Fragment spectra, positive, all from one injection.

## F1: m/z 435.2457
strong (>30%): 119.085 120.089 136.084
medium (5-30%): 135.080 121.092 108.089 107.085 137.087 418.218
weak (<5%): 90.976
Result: Low-mass fragments fit 119.085 C9H11+, 107.085 C8H11+. Retention 4.5 min.

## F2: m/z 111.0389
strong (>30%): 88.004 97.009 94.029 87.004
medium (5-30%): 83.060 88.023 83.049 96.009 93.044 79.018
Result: No confident match or formula. Retention 4.5 min.

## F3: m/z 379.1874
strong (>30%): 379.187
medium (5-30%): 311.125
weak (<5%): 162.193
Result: Ion formula probably C22H28NaO4+. This scan alone may not settle the call. Retention 4.6 min.
Annotated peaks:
m/z 311.125 C17H20NaO4+
m/z 379.187 precursor

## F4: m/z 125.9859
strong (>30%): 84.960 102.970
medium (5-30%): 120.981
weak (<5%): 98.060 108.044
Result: Reads as calcium adduct ion (CaC3H4NO2+). Retention 4.7 min.

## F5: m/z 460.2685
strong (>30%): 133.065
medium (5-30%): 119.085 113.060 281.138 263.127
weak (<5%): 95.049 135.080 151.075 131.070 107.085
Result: Ion formula probably C26H38NO6+. Retention 4.7 min.
Annotated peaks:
m/z 113.060 C6H9O2+
m/z 119.085 C9H11+
m/z 133.065 C9H9O+
m/z 263.127 C15H19O4+
m/z 281.138 C15H21O5+

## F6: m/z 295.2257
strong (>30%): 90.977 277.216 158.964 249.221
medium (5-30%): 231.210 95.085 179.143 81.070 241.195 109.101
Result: Ion C18H31O3+, likely [M+H]+ of C18H30O3; structure open. Much of the strong signal is not assigned to this ion. Retention 4.9 min.

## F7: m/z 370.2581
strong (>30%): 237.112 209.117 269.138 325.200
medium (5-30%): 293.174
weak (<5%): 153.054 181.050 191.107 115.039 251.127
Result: Ion formula probably C20H36NO5+. Retention 4.9 min.
Annotated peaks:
m/z 153.054 C8H9O3+
m/z 209.117 C12H17O3+
m/z 269.138 C14H21O5+
m/z 293.174 C17H25O4+
m/z 325.200 C18H29O5+

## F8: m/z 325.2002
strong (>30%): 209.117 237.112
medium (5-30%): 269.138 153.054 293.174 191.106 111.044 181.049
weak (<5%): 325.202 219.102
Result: Ion C18H29O5+, likely [M+H]+ of C18H28O5; structure open. Retention 4.9 min.
Annotated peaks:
m/z 111.044 C6H7O2+
m/z 153.054 C8H9O3+
m/z 181.049 C9H9O4+
m/z 191.106 C12H15O2+
m/z 209.117 C12H17O3+
m/z 237.112 C13H17O4+
m/z 269.138 C14H21O5+
m/z 293.174 C17H25O4+
m/z 325.202 precursor

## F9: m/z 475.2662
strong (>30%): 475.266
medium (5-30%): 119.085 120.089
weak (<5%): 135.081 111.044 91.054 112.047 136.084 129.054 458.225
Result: Ion C25H40NaO7+, likely [M+Na]+ of C25H40O7; structure open. This ion alone may not settle the call. Retention 5.0 min.
Annotated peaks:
m/z 91.054 C7H7+
m/z 111.044 C6H7O2+
m/z 119.085 C9H11+
m/z 135.081 C9H11O+
m/z 475.266 precursor

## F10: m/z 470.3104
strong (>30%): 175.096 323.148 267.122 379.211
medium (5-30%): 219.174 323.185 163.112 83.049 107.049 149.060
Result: Ion C25H44NO7+, likely [M+NH4]+ of C25H40O7; structure open. Retention 5.0 min.
Annotated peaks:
m/z 83.049 C5H7O+
m/z 107.049 C7H7O+
m/z 149.060 C9H9O2+
m/z 163.112 C11H15O+
m/z 175.096 C8H15O4+
m/z 219.174 C15H23O+
m/z 267.122 C14H19O5+
m/z 323.185 C18H27O5+
Candidates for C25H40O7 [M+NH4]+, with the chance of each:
CCC(=O)OCC(CO)(CO)COC(=O)CCc1cc(C(C)(C)C)c(O)c(C(C)(C)C)c1 (in silico) (20%)
none of these (80%)

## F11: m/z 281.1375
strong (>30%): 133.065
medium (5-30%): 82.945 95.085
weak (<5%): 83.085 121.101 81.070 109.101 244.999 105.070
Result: Ion C15H21O5+, likely [M+H]+ of C15H20O5; structure open. Retention 5.0 min.
Annotated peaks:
m/z 83.085 C6H11+
m/z 95.085 C7H11+
m/z 121.101 C9H13+
m/z 133.065 C9H9O+

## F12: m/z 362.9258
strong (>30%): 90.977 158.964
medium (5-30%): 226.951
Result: Reads as salt cluster ion (C5H5O10Na6+). Retention 5.0 min.

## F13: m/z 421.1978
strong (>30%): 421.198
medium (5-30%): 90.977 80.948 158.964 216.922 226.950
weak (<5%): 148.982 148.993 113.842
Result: Ion formula C24H30NaO5+; adduct and structure open. This ion alone may not settle the call. Retention 5.0 min.

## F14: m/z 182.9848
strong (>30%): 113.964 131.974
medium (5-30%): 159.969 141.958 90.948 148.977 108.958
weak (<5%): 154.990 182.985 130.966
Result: Likely inorganic or metal-containing ion. Retention 5.1 min.

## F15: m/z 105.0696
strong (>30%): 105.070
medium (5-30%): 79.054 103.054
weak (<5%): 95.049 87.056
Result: Ion formula C8H9+; adduct and structure open. Retention 5.1 min.

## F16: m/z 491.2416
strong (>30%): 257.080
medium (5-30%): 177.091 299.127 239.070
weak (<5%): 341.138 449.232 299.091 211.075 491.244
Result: Ion C30H35O6+, likely [M+H]+ of C30H34O6; structure open. Retention 5.1 min.
Annotated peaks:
m/z 177.091 C11H13O2+
m/z 239.070 C15H11O3+
m/z 257.080 C15H13O4+
m/z 299.127 C18H19O4+
m/z 491.244 precursor

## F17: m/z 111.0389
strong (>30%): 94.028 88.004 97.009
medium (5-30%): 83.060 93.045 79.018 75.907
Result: Unknown. Retention 5.2 min.

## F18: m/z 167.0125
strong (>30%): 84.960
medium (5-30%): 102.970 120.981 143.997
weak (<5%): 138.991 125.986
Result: Likely inorganic or metal-containing ion. Retention 5.2 min.

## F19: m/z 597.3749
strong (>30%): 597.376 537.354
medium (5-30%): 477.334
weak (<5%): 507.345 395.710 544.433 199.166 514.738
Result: Ion formula probably C34H54NaO7+. Retention 5.2 min.
Annotated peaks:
m/z 537.354 C32H50NaO5+
m/z 597.376 precursor
Candidates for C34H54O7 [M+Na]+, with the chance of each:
CC(=O)OC1CC2C3(C)CC(O)C(C4(C)CCC(C(C)(C)O)O4)C3(C)CCC23CC32CCC(OC(C)=O)C(C)(C)C12 (22%)
CC(=O)OC1CC2(C)C3CC(OC(C)=O)C4C(C)(C)C(O)CCC45CC35CCC2(C)C1C1(C)CCC(C(C)(C)O)O1 (11%)
CC(=O)OC1CC2C(=CCC3(C)C(C4(C)CCC(C(C)(C)O)O4)C(O)CC23C)C2(C)CCC(OC(C)=O)C(C)(C)C12 (10%)
CC(=O)OC1CC2C3(C)CC(O)C(C4(C)CCC(C(C)(C)O)O4)C3(C)CCC23CC32CCC(COC=O)C(C)(C)C12 (7%)
none of these (50%)

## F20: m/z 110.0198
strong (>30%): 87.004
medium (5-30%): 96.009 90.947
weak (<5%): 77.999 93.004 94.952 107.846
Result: Reads as magnesium adduct ion (MgC2H4N3O+). Retention 5.3 min.

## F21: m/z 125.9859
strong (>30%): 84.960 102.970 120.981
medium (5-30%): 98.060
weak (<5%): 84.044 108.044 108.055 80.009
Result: Reads as calcium adduct ion (CaC3H4NO2+). Retention 5.3 min.

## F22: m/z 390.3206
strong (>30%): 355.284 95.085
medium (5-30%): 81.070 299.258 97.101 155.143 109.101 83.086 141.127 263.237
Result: Likely the lipid MG 18:1;O (C21H40O5, [M+NH4]+). Retention 5.4 min.
Annotated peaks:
m/z 81.070 C6H9+
m/z 83.086 C6H11+
m/z 95.085 C7H11+
m/z 97.101 C7H13+
m/z 109.101 C8H13+
m/z 141.127 C9H17O+
m/z 155.143 C10H19O+
m/z 263.237 C18H31O+
m/z 299.258 C18H35O3+
m/z 355.284 C21H39O4+

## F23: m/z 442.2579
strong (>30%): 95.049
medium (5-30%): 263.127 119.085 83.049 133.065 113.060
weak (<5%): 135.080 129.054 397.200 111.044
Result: Ion formula probably C26H36NO5+. This scan alone may not settle the call. Retention 5.5 min.
Annotated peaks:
m/z 83.049 C5H7O+
m/z 95.049 C6H7O+
m/z 113.060 C6H9O2+
m/z 119.085 C9H11+
m/z 133.065 C9H9O+
m/z 135.080 C9H11O+
m/z 263.127 C15H19O4+

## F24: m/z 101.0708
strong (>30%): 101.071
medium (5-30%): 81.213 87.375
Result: Ion formula probably C4H9N2O+. This scan alone may not settle the call. Retention 5.5 min.

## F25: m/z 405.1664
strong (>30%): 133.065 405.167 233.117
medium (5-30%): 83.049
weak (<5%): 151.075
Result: Ion formula probably C23H26NaO5+. This scan alone may not settle the call. Retention 5.6 min.
Annotated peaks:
m/z 83.049 C5H7O+
m/z 133.065 C9H9O+
m/z 233.117 C14H17O3+
m/z 405.167 precursor
Candidates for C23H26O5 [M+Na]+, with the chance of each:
COc1ccc(C2CC(=O)c3c(OC)cc(OC)c(CC=C(C)C)c3O2)cc1 (13%)
none of these (87%)

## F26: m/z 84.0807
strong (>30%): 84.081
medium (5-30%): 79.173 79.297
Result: Ion formula C5H10N+; adduct and structure open. This scan alone may not settle the call. Retention 5.6 min.

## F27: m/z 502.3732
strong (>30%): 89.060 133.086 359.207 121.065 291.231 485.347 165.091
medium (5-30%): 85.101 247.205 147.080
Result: [M+NH4]+ of C27H48O7; a weak lead is CCCCCCCCCc1ccc(OCCOCCOCCOCCOCCOCCO)cc1 or something close to it. Likely class: Benzene and substituted derivatives. Retention 5.6 min.
Annotated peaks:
m/z 85.101 C6H13+
m/z 121.065 C8H9O+
m/z 147.080 C10H11O+
m/z 165.091 C10H13O2+
m/z 247.205 C17H27O+
m/z 359.207 C18H31O7+
m/z 485.347 C27H49O7+
Candidates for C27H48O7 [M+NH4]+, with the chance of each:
CCCCCCC(C)(C)c1ccc(OCCOCCOCCOCCOCCOCCO)cc1 (21%)
CCCCCCCCCc1ccc(OCCOCCOCCOCCOCCOCCO)cc1 (14%)
none of these (65%)

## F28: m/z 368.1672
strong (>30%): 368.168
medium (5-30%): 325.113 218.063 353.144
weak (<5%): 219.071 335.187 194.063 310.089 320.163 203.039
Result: Ion C22H26NO2S+, likely [M+H]+ of C22H25NO2S; structure open. Retention 5.6 min.
Annotated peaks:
m/z 194.063 C10H12NOS+
m/z 218.063 C12H12NOS+
m/z 219.071 C12H13NOS+•
m/z 310.089 C18H16NO2S+
m/z 320.163 C21H22NO2+
m/z 325.113 C19H19NO2S+•
m/z 335.187 C22H25NO2+•
m/z 353.144 C21H23NO2S+•
m/z 368.168 precursor

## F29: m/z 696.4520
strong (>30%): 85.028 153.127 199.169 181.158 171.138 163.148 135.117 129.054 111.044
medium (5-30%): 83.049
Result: [M+NH4]+ of C34H62O13; a weak lead is CCCCCCCCCC(CC(=O)OC(CCCCCCC)CC(=O)O)OC1OC(C)C(O)C(O)C1OC1OC(C)C(O)C(O)C1O or something close to it. Retention 5.7 min.
Annotated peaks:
m/z 83.049 C5H7O+
m/z 85.028 C4H5O2+
m/z 111.044 C6H7O2+
m/z 129.054 C6H9O3+
m/z 135.117 C10H15+
m/z 153.127 C10H17O+
m/z 163.148 C12H19+
m/z 171.138 C10H19O2+
m/z 181.158 C12H21O+
m/z 199.169 C12H23O2+
Candidates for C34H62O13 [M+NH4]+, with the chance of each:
CCCCCCCCCC(CC(=O)OC(CCCCCCC)CC(=O)O)OC1OC(C)C(O)C(O)C1OC1OC(C)C(O)C(O)C1O (7%)
CCCCCCCCCC(CC(=O)O)OC(=O)CC(CCCCCCC)OC1OC(C)C(O)C(O)C1OC1OC(C)C(O)C(O)C1O (5%)
none of these (88%)

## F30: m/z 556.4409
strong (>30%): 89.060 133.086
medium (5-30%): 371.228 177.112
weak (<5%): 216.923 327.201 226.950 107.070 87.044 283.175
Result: [M+NH4]+ of C28H58O9; probably Octaethylene glycol monododecyl ether, CCCCCCCCCCCCOCCOCCOCCOCCOCCOCCOCCOCCO or a near isomer. Retention 5.7 min.
Annotated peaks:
m/z 89.060 C4H9O2+
m/z 133.086 C6H13O3+
m/z 177.112 C8H17O4+
m/z 371.228 C16H35O9+
Candidates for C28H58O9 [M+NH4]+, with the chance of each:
Octaethylene glycol monododecyl ether, CCCCCCCCCCCCOCCOCCOCCOCCOCCOCCOCCOCCO (75%)
none of these (25%)

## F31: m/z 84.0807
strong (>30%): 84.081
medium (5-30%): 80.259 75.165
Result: Ion formula C5H10N+; adduct and structure open. This scan alone may not settle the call. Retention 5.7 min.

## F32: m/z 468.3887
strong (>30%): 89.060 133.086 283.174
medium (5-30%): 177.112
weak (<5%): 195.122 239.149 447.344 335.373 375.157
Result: Ion C24H54NO7+, likely [M+NH4]+ of C24H50O7; structure open. Likely class: Organooxygen compounds. Retention 5.7 min.
Annotated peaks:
m/z 283.174 C12H27O7+
Candidates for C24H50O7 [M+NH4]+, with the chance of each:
Hexaethylene glycol monododecyl ether, CCCCCCCCCCCCOCCOCCOCCOCCOCCOCCO (38%)
CCCCCCCCCCC(C)OCCOCCOCCOCCOCCOCCO (in silico) (5%)
none of these (57%)

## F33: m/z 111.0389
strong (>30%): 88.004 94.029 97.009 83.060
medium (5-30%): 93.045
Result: No annotation. Retention 5.7 min.

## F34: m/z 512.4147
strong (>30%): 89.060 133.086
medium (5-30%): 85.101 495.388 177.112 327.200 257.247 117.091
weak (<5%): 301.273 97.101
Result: [M+NH4]+ of C26H54O8; probably Dodecylheptaglycol, CCCCCCCCCCCCOCCOCCOCCOCCOCCOCCOCCO or a near isomer. Likely class: Organooxygen compounds. Retention 5.8 min.
Annotated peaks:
m/z 85.101 C6H13+
m/z 89.060 C4H9O2+
m/z 117.091 C6H13O2+
m/z 133.086 C6H13O3+
m/z 177.112 C8H17O4+
m/z 257.247 C16H33O2+
m/z 327.200 C14H31O8+
m/z 495.388 C26H55O8+
Candidates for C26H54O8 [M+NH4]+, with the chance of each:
Dodecylheptaglycol, CCCCCCCCCCCCOCCOCCOCCOCCOCCOCCOCCO (70%)
none of these (30%)

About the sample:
Organism or sample type: Homo sapiens
Mass spectrometer: Q Exactive
Preparation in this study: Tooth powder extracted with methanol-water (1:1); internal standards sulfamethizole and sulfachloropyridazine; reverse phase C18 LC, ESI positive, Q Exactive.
Sample metadata: material: tooth powder; extract: methanol-water (1:1); method: C18 reverse phase, ESI positive, Q Exactive; clinical group: no disease reported
Project: phase2 1000 teeth
